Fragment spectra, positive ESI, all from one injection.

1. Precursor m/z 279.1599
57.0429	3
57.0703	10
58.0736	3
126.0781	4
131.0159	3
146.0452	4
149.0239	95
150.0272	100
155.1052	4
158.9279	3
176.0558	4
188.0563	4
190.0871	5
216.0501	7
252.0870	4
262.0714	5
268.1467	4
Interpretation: The ion is C16H23O4+. Some main peaks are unassigned, so the spectrum may be mixed. Retention time: 131 s.

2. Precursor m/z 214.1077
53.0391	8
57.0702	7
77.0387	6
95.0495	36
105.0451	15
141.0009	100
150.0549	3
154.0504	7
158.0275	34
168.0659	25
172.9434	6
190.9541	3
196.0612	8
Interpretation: Losses from the precursor: C2H6O to 168.0659. Low-mass fragments fit 168.0659 C8H10NO3+, 154.0504 C7H8NO3+, 105.0451 C6H5N2+, 95.0495 C6H7O+, 77.0387 C6H5+, 57.0702 C4H9+, 53.0391 C4H5+. Retention time: 137 s.

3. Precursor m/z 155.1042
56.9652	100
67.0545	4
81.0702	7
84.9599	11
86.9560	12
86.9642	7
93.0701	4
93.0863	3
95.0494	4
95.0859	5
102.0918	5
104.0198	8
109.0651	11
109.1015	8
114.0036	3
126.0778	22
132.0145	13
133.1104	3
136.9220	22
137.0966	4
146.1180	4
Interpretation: Low-mass fragments fit 109.0651 C7H9O+, 81.0702 C6H9+. Retention time: 138 s.

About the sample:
MS platform: Q Exactive
Preparation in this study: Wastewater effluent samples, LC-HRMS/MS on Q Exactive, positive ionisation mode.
Material: wastewater effluent
Method: positive mode LC-MS/MS Q Exactive
Study: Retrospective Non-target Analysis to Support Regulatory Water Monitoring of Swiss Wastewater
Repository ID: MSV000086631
